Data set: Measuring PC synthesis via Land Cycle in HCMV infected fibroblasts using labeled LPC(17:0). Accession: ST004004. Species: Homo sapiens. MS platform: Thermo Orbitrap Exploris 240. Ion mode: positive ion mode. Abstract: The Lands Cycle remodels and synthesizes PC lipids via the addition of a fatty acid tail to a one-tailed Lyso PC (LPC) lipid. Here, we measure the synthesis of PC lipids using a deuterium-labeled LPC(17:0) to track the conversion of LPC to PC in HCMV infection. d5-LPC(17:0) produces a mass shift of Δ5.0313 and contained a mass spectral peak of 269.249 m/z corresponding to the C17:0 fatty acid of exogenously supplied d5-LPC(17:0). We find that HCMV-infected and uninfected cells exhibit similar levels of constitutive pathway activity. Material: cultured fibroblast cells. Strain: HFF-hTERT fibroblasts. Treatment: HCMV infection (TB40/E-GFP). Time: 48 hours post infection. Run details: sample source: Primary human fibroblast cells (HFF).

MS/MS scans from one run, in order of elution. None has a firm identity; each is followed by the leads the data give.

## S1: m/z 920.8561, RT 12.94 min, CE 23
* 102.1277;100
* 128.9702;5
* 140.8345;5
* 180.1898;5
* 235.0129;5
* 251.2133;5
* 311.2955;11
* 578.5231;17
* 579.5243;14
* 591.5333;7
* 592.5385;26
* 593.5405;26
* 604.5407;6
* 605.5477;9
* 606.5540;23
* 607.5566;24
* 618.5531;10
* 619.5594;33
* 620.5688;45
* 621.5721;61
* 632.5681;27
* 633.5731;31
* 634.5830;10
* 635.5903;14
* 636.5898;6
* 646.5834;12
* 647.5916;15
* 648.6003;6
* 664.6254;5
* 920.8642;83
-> Best ion formula, uncertain: C58H112NO6+. The selected precursor is its M+2 isotope peak.

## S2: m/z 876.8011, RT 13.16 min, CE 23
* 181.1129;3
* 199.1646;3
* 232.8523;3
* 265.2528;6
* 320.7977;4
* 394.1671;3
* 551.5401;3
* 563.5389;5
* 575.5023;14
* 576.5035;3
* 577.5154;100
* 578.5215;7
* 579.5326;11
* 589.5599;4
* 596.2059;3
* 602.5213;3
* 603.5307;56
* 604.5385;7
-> The ion is C55H106NO6+. This scan alone may not settle the call.

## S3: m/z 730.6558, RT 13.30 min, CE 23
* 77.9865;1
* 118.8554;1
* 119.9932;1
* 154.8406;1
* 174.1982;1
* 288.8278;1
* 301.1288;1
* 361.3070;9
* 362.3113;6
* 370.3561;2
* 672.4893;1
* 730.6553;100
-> Best ion formula, uncertain: C49H86NaO2+. The selected precursor is its M+1 isotope peak.

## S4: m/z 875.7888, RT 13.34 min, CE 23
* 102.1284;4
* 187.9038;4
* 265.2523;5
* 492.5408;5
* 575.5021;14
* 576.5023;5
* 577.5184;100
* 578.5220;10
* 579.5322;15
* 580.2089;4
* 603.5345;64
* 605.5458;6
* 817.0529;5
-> Best ion formula, uncertain: C55H104NO6+.

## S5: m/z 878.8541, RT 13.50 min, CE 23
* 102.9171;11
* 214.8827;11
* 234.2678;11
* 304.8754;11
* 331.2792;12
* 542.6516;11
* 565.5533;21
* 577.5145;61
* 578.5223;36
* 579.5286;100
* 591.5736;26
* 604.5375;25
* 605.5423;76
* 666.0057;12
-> The ion is C56H112NO5+. This scan alone may not settle the call. Much of the strong signal is not assigned to this ion.

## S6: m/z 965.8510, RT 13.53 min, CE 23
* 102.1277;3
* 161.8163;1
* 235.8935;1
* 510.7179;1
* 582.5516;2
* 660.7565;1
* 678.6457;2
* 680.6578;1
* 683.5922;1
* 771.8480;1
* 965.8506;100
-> The ion is C61H114NaO6+. This ion alone may not settle the call.

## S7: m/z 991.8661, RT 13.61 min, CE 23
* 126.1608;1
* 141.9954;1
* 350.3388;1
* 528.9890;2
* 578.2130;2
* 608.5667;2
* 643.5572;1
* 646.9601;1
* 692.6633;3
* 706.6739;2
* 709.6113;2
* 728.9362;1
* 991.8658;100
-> The ion is C63H116NaO6+. This ion alone may not settle the call.

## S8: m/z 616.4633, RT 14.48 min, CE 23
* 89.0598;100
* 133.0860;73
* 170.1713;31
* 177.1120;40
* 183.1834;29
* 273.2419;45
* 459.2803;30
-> [M+NH4]+ of C30H62O11; a weak lead is CCCCCCCCCCOCCOCCOCCOCCOCCOCCOCCOCCOCCOCCO or something close to it. Class: Organooxygen compounds.
Structure candidates for C30H62O11 [M+NH4]+, most likely first: CCCCCCCCCCOCCOCCOCCOCCOCCOCCOCCOCCOCCOCCO 0.32; other 0.68
Peak formulas, by exact mass: 89.0598 C4H9O2+; 133.0860 C6H13O3+; 177.1120 C8H17O4+; 273.2419 C16H33O3+; 459.2803 C20H43O11+ (loss of C10H23N)

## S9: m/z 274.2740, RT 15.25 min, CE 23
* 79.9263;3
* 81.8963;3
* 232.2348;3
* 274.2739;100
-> Best ion formula, uncertain: C16H36NO2+.

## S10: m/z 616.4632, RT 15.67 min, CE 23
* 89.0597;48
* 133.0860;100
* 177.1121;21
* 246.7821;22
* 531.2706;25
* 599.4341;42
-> [M+NH4]+ of C30H62O11; a weak lead is CCCCCCCCCCOCCOCCOCCOCCOCCOCCOCCOCCOCCOCCO or something close to it. Class: Organooxygen compounds.
Structure candidates for C30H62O11 [M+NH4]+, most likely first: CCCCCCCCCCOCCOCCOCCOCCOCCOCCOCCOCCOCCOCCO 0.28; CCCCCCCCCCC(O)COCCOCCOCCOCCOCCOCCOCCOCCOCCO 0.05; other 0.67
Peak formulas, by exact mass: 89.0597 C4H9O2+; 133.0860 C6H13O3+; 177.1121 C8H17O4+

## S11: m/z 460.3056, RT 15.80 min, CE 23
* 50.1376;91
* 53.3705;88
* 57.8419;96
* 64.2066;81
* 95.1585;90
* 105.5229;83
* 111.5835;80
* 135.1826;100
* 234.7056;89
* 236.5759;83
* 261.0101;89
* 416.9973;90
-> Best ion formula, uncertain: C27H42NO5+. This ion alone may not settle the call. Much of the strong signal is not assigned to this ion.

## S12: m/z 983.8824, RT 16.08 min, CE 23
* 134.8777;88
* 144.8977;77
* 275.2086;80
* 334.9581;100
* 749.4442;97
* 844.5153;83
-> Best ion formula, uncertain: C63H116NO6+. The selected precursor is its M+1 isotope peak.

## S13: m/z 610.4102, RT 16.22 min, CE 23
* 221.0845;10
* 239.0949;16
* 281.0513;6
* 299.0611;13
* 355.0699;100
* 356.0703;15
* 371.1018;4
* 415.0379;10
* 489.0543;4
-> Likely siloxane background ion. The spectrum may be mixed.

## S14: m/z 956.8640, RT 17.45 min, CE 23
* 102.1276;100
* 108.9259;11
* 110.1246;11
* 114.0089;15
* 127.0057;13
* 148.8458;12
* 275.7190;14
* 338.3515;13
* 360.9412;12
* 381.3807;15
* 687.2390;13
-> Best ion formula, uncertain: C61H114NO6+.

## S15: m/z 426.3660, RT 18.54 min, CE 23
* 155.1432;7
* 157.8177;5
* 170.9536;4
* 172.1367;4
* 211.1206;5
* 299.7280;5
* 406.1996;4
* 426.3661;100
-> The ion is C26H49O4+. The selected precursor is its M+1 isotope peak.

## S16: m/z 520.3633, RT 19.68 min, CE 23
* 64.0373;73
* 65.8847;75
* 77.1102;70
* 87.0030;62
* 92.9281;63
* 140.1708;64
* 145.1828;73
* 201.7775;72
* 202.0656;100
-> Best ion formula, uncertain: C30H50NO6+. Much of the strong signal is not assigned to this ion.
